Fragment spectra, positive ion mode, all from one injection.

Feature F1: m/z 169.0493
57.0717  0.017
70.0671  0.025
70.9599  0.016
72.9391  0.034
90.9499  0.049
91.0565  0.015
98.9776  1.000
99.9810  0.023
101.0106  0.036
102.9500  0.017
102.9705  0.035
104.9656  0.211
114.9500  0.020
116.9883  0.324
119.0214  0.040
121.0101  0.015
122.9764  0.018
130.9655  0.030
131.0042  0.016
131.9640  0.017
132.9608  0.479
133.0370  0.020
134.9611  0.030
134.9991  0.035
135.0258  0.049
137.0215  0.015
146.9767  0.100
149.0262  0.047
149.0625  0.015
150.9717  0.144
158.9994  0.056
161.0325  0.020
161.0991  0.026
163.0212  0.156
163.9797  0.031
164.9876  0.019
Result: Best ion formula, uncertain: C8H9O4+. Possibly formed in the source. Some main peaks are unassigned, so the spectrum may be mixed. RT = 1266 s

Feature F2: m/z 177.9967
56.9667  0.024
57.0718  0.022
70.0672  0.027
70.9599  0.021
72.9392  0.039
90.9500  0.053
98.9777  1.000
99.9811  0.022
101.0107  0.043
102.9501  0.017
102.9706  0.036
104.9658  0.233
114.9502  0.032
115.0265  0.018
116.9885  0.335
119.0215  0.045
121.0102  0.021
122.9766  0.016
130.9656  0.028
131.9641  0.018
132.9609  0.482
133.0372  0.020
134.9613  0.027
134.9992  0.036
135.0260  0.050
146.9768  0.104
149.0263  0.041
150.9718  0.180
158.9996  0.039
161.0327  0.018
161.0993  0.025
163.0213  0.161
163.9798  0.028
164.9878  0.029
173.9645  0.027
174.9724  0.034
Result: Likely inorganic or metal-containing ion. Estimated probability 0.80. RT = 1266 s

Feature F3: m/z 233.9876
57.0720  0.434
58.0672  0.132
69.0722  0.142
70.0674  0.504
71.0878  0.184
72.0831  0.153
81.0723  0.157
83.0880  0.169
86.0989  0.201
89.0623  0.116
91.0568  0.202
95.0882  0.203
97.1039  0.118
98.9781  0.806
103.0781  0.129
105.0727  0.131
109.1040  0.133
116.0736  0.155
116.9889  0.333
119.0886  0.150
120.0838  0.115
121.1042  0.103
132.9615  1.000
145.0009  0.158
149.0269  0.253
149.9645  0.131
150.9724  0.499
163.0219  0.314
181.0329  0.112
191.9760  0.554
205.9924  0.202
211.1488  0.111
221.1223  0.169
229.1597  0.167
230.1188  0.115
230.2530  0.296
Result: Precursor loses CO to 205.9924, C2H2O to 191.9760. Formula: undetermined. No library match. RT = 1267 s

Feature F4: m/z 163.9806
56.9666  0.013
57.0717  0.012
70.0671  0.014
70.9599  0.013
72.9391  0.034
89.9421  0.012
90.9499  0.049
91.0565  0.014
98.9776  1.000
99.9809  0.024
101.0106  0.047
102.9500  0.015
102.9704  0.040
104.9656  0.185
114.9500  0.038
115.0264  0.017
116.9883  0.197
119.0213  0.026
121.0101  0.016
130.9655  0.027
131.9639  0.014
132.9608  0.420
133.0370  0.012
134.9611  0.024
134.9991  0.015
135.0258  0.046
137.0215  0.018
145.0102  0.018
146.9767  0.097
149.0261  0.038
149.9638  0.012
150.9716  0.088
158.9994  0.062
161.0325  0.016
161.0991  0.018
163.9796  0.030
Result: Likely inorganic or metal-containing ion. Estimated probability 0.65. RT = 1268 s

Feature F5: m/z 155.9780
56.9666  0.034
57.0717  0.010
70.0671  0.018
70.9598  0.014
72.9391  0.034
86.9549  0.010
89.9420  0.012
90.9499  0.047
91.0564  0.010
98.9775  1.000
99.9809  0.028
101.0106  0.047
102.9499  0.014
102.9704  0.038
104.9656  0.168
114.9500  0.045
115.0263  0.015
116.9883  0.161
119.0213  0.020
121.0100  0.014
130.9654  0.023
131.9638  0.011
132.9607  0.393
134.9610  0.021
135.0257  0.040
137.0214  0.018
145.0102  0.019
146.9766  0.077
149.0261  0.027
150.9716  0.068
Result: Likely inorganic or metal-containing ion. Estimated probability 0.80. RT = 1269 s

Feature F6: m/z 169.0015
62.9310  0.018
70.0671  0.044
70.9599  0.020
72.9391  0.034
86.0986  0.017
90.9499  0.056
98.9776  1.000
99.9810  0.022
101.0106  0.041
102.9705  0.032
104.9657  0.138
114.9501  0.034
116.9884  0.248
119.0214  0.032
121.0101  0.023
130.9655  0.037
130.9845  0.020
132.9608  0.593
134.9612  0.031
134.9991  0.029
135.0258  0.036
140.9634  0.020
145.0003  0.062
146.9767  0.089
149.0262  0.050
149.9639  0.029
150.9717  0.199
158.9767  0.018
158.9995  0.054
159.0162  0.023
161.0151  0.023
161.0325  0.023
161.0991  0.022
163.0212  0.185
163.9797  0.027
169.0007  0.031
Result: Likely chromium adduct ion: CrC5H11NS+. Estimated probability 0.63. RT = 1280 s

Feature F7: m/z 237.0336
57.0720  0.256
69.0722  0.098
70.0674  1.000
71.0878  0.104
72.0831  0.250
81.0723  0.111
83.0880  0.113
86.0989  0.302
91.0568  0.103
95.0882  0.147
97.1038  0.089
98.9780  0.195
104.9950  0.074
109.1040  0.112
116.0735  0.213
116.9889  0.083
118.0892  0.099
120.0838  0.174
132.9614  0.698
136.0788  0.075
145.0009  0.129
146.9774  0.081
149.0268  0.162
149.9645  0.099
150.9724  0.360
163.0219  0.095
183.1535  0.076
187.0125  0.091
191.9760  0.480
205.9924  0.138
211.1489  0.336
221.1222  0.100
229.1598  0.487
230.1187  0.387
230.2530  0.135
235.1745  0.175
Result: Precursor loses CH5N to 205.9924, C2H7N to 191.9760. Formula: undetermined. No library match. RT = 1281 s

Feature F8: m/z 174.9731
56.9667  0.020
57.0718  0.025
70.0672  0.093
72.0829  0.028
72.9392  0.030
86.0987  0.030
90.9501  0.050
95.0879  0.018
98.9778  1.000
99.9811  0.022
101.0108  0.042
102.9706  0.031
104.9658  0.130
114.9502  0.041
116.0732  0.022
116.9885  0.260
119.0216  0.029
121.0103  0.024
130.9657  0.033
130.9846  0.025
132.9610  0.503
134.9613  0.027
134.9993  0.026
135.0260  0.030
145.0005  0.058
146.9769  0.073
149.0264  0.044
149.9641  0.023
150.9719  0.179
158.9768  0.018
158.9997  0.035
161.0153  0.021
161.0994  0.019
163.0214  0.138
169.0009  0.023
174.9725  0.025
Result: Likely chromium adduct ion: CrC3H8N2OCl+. Estimated probability 0.51. RT = 1283 s

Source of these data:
Organism: Buttiauxella noackiae
Instrument: Q Exactive
Preparation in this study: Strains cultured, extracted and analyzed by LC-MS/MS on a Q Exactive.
Sample metadata: strain: NSW 11
Data set: Tiny Earth JGI strains Batch 1
Accession: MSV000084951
